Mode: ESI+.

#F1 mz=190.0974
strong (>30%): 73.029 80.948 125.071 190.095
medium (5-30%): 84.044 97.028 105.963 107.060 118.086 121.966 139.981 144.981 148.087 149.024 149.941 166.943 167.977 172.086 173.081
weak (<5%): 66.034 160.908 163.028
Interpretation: Mass differences fit C2H2O to 148.087. By mass alone: 107.060 C6H7N2+, 84.044 C4H6NO+, 66.034 C4H4N+. Retention time: 500 s.

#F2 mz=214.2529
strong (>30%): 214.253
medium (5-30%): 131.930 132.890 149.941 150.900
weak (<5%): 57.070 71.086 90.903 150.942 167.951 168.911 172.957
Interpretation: Tentative composition C14H32N+. Retention time: 500 s.

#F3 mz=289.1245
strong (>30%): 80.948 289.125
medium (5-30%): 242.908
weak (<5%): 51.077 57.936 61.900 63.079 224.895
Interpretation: Ion formula C11H22NaO7+; adduct and structure open. Another ion of the same compound would help confirm this. Retention time: 500 s.

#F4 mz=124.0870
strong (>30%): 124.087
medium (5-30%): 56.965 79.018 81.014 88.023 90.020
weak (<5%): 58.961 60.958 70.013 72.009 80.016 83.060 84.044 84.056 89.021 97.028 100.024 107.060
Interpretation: Ion formula C6H10N3+; adduct and structure open. Retention time: 502 s.

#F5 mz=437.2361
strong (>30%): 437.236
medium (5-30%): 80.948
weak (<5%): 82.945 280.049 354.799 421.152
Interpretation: Ion formula C18H38NaO10+; adduct and structure open. Another ion of the same compound would help confirm this. Retention time: 502 s.

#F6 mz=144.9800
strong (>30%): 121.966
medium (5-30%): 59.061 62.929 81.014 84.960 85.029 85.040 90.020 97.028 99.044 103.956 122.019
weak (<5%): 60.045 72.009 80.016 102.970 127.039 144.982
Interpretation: Mass differences fit C2H4O2 to 84.960. Retention time: 503 s.

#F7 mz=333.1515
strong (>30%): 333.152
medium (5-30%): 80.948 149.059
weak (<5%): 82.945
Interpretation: Ion formula C13H26NaO8+; adduct and structure open. Another ion of the same compound would help confirm this. Retention time: 504 s.

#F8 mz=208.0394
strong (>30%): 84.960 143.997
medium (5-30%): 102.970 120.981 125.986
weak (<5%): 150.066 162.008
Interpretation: Probably not a sample metabolite as such: calcium adduct ion, CaC7H10N3O2+. Retention time: 504 s.

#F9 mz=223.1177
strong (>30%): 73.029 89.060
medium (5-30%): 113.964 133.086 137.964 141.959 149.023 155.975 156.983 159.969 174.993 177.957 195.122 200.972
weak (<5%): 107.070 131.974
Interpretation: [M+H]+ of C9H18O6, probably 2-[2-[2-(2-hydroxyethoxy)ethoxy]ethoxy]ethyl formate, O=COCCOCCOCCOCCO. Likely class: Carboxylic acids and derivatives. Retention time: 505 s.
Ranked candidates for C9H18O6 [M+H]+: 77% 2-[2-[2-(2-hydroxyethoxy)ethoxy]ethoxy]ethyl formate, O=COCCOCCOCCOCCO | 23% something else
Annotated peaks: 195.122 C8H19O5+ loss of CO | 107.070 C4H11O3+ | 89.060 C4H9O2+ (piece *CCOCCO) | 73.029 C3H5O2+

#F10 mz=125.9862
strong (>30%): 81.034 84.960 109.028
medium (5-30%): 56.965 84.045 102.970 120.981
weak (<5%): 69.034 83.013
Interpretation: Likely inorganic or metal-containing ion. Retention time: 506 s.

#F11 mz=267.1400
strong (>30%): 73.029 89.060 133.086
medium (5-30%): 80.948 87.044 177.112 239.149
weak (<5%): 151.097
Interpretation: By mass alone: 89.060 C4H9O2+, 87.044 C4H7O2+, 73.029 C3H5O2+. Often a marker: 89.060 (polyethylene glycol unit); isomers are possible. Retention time: 507 s.

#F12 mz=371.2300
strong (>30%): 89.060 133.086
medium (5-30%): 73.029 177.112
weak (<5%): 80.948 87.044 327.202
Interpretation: Tentatively Octaethylene glycol, OCCOCCOCCOCCOCCOCCOCCOCCO (C16H34O9, [M+H]+). Retention time: 507 s.
Ranked candidates for C16H34O9 [M+H]+: 66% Octaethylene glycol, OCCOCCOCCOCCOCCOCCOCCOCCO | 34% something else
Annotated peaks: 327.202 C14H31O8+ loss of C2H4O | 177.112 C8H17O4+ | 89.060 C4H9O2+ | 87.044 C4H7O2+ | 73.029 C3H5O2+

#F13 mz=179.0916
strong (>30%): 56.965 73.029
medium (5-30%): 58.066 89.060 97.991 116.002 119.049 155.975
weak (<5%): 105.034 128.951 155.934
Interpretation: Tentative composition C7H15O5+. Retention time: 507 s.
Ranked candidates for C7H14O5 [M+H]+: 22% 2-[2-(2-hydroxyethoxy)ethoxy]ethyl formate, O=COCCOCCOCCO | 78% something else
Annotated peaks: 89.060 C4H9O2+ loss of C3H6O3 | 73.029 C3H5O2+

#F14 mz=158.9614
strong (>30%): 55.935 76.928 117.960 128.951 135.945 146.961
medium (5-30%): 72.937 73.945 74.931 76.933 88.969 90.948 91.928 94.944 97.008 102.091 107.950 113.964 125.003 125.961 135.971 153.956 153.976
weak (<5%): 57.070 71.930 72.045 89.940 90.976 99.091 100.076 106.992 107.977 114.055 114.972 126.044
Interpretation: Likely inorganic or metal-containing ion. Retention time: 508 s.

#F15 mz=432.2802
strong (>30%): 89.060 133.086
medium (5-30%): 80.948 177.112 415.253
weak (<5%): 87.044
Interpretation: [M+NH4]+ of C18H38O10, probably Nonaethylene glycol, OCCOCCOCCOCCOCCOCCOCCOCCOCCO. Likely class: Organooxygen compounds. Retention time: 509 s.
Ranked candidates for C18H38O10 [M+NH4]+: 88% Nonaethylene glycol, OCCOCCOCCOCCOCCOCCOCCOCCOCCO | 12% something else
Annotated peaks: 415.253 C18H39O10+ loss of NH3 | 177.112 C8H17O4+ (piece *CCOCCOCCOCCO) | 89.060 C4H9O2+ (piece *CCOCCO) | 87.044 C4H7O2+

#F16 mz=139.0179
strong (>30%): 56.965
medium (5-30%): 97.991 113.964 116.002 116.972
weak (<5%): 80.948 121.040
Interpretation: Likely inorganic or metal-containing ion. Retention time: 509 s.

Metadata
MS platform: Q Exactive
Sample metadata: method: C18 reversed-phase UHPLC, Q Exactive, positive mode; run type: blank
Data set: EMP 500 Metabolomics
Keywords: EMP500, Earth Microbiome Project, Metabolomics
